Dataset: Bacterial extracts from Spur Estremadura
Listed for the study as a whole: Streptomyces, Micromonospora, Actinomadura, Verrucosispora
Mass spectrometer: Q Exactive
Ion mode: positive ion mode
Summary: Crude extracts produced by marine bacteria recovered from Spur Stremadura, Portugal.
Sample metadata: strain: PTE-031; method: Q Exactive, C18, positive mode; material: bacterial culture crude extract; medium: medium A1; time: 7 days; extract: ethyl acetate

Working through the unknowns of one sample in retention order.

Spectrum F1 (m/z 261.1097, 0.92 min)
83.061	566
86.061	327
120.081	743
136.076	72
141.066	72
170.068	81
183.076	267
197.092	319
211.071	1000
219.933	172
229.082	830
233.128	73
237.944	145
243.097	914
Fragments with one fitting formula: 120.081 C8H10N+, 86.061 C4H8NO+, 83.061 C4H7N2+.

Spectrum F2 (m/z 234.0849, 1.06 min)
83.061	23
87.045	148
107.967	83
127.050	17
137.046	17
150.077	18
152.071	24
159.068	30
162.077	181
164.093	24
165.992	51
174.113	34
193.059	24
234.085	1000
Ion C9H13N3NaO3+, likely [M+Na]+ of C9H13N3O3; structure open. Class: Carboxylic acids and derivatives. This ion alone may not settle the call. Confidence 0.84.

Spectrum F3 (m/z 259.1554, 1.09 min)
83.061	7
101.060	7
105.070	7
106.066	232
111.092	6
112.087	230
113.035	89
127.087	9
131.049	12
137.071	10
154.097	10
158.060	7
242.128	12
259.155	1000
Peaks explained: 242.128 C14H16N3O+, 154.097 C7H12N3O+, 137.071 C7H9N2O+, 131.049 C9H7O+, 112.087 C5H10N3+, 106.066 C7H8N+. Ion C14H19N4O+, likely [M+H]+ of C14H18N4O; structure open. Confidence 0.87.
Ranked candidates for C14H18N4O [M+H]+: 3-amino-N-[2-(1H-imidazol-5-yl)ethyl]-3-phenylpropanamide, NC(CC(=O)NCCc1cnc[nH]1)c1ccccc1, p=0.21; 2-amino-N-[2-(1H-imidazol-5-yl)ethyl]-3-phenylpropanamide, NC(Cc1ccccc1)C(=O)NCCc1cnc[nH]1, p=0.07; other, p=0.72

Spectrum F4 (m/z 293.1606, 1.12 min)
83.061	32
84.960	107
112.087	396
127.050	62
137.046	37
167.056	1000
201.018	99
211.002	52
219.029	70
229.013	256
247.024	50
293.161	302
Formula candidates: C14H21N4O3+, score 0.23.

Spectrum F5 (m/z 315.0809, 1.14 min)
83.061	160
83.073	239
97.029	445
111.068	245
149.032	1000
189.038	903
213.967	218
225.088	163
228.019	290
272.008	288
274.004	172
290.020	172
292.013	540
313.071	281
Fragments with one fitting formula: 97.029 C5H5O2+, 83.061 C4H7N2+.

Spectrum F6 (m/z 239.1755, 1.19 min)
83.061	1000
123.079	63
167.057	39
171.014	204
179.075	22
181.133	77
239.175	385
Ion C13H23N2O2+, likely [M+H]+ of C13H22N2O2; structure open. Confidence 0.79.

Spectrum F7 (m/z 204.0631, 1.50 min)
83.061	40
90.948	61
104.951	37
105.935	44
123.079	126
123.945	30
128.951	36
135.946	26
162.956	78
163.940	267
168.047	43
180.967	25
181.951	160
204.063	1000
Best ion formula, uncertain: C7H14N3S2+. May be an in-source fragment.

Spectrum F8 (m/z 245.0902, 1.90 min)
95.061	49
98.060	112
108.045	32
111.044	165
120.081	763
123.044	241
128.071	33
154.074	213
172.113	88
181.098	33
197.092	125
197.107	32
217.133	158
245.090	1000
Fragments with one fitting formula: 120.081 C8H10N+, 95.061 C5H7N2+.

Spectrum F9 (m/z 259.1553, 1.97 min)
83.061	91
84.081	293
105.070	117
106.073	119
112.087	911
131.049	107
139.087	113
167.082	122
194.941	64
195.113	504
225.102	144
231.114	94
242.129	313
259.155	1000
Losses from the precursor: NH3 to 242.129. Main product ions: 242.129 C14H16N3O+, 112.087 C5H10N3+, 84.081 C5H10N+. Best ion formula, uncertain: C14H19N4O+. Confidence 0.58.
Ranked candidates for C14H18N4O [M+H]+: 3-amino-N-[2-(1H-imidazol-5-yl)ethyl]-3-phenylpropanamide, NC(CC(=O)NCCc1cnc[nH]1)c1ccccc1, p=0.13; 2-amino-N-[2-(1H-imidazol-5-yl)ethyl]-3-phenylpropanamide, NC(Cc1ccccc1)C(=O)NCCc1cnc[nH]1, p=0.04; other, p=0.83

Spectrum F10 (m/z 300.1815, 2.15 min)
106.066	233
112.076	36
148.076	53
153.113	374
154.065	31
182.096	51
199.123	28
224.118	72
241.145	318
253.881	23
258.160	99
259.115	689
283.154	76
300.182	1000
Losses from the precursor: NH3 to 283.154. Fragments with one fitting formula: 106.066 C7H8N+.

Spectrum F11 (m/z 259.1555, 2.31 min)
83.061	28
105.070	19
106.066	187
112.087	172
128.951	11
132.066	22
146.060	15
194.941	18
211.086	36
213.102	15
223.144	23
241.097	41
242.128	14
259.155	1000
Fragments: 213.102 C13H13N2O+, 146.060 C9H8NO+, 112.087 C5H10N3+, 106.066 C7H8N+, 105.070 C8H9+, 83.061 C4H7N2+. Ion C14H19N4O+, likely [M+H]+ of C14H18N4O; structure open. Confidence 0.78.

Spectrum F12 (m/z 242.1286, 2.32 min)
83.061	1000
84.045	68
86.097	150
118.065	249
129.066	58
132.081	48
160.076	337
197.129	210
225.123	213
Best ion formula, uncertain: C14H16N3O+. This ion alone may not settle the call. Confidence 0.76.

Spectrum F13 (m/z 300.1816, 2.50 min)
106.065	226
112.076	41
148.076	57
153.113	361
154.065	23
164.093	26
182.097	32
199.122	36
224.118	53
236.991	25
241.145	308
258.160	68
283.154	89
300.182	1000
Losses from the precursor: NH3 to 283.154. Fragments with one fitting formula: 106.065 C7H8N+.

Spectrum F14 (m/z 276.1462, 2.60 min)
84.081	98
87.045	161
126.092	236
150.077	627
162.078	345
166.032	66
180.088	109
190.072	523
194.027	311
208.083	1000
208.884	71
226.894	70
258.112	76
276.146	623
Losses from the precursor: C5H8 to 208.083. Main product ions: 208.083 C8H10N5O2+, 150.077 C6H8N5+. Best ion formula, uncertain: C13H18N5O2+. Confidence 0.51.

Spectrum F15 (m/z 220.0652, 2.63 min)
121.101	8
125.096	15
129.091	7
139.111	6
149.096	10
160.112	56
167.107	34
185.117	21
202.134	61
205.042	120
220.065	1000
Fragments with one fitting formula: 125.096 C8H13O+.

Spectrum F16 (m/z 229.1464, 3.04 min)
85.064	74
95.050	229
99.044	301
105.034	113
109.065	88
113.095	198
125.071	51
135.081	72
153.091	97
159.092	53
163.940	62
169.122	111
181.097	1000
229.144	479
Fragments with one fitting formula: 159.092 C10H11N2+.

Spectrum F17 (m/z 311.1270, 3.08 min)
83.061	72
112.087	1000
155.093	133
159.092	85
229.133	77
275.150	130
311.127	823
Losses from the precursor: HCl to 275.150. Fragments with one fitting formula: 159.092 C10H11N2+, 83.061 C4H7N2+. Formula candidates: C14H20ClN4O2+, score 0.20.

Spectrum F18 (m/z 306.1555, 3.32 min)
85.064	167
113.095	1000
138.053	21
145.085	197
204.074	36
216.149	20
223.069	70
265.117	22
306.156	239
Unknown.

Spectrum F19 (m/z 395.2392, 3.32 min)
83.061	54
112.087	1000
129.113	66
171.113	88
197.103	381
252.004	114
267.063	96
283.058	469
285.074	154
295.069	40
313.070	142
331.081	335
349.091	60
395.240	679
Fragments with one fitting formula: 129.113 C5H13N4+, 83.061 C4H7N2+.

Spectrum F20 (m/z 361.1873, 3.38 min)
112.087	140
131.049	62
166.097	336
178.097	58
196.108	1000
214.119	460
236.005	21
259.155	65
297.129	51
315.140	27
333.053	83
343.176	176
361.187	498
Losses from the precursor: H2O to 343.176. Fragments: 214.119 C9H16N3O3+, 196.108 C9H14N3O2+, 166.097 C8H12N3O+. Ion C18H25N4O4+, likely [M+H]+ of C18H24N4O4; structure open. Confidence 0.75.

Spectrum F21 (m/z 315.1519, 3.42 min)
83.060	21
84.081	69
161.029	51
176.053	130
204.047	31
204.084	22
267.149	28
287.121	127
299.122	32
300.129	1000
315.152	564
Losses from the precursor: C2H4 to 287.121. Fragments with one fitting formula: 84.081 C5H10N+. Formula candidates: C18H23N2OS+, score 0.66. If right, neutral C18H22N2OS, [M+H]+.

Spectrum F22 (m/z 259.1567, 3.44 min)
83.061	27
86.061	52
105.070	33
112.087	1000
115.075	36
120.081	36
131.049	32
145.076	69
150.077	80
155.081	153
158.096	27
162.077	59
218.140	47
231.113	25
Best ion formula, uncertain: C14H19N4O+. Confidence 0.71.
Ranked candidates for C14H18N4O [M+H]+: 2-amino-N-[2-(1H-imidazol-5-yl)ethyl]-3-phenylpropanamide, NC(Cc1ccccc1)C(=O)NCCc1cnc[nH]1, p=0.21; 3-amino-N-[2-(1H-imidazol-5-yl)ethyl]-3-phenylpropanamide, NC(CC(=O)NCCc1cnc[nH]1)c1ccccc1, p=0.04; other, p=0.75

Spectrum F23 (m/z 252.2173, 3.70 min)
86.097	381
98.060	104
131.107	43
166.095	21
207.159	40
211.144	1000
No confident match or formula.

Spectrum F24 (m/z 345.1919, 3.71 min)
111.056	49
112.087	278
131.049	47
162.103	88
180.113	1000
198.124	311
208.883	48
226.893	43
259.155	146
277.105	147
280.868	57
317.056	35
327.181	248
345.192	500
Losses from the precursor: H2O to 327.181. Ion C18H25N4O3+, likely [M+H]+ of C18H24N4O3; structure open. Confidence 0.87.

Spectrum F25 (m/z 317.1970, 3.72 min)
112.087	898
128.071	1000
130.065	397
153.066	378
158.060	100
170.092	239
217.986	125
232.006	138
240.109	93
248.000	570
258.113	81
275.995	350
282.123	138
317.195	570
Fragments with one fitting formula: 130.065 C9H8N+.

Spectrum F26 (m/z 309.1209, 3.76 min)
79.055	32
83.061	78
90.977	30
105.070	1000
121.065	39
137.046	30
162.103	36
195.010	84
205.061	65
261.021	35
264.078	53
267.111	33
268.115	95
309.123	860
Best ion formula, uncertain: C18H17N2O3+. Confidence 0.58.

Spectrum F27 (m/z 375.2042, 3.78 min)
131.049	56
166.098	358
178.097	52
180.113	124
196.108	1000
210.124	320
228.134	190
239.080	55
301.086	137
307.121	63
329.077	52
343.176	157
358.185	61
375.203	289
Losses from the precursor: CH4O to 343.176. Best ion formula, uncertain: C19H27N4O4+. Confidence 0.51.

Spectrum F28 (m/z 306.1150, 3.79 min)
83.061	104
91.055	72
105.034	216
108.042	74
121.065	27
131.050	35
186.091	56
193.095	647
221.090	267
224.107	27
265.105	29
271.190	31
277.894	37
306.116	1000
Fragments with one fitting formula: 91.055 C7H7+, 83.061 C4H7N2+.

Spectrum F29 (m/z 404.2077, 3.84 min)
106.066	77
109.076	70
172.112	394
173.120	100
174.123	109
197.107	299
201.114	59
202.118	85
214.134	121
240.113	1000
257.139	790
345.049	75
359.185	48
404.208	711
Best ion formula, uncertain: C23H26N5O2+. Confidence 0.66.
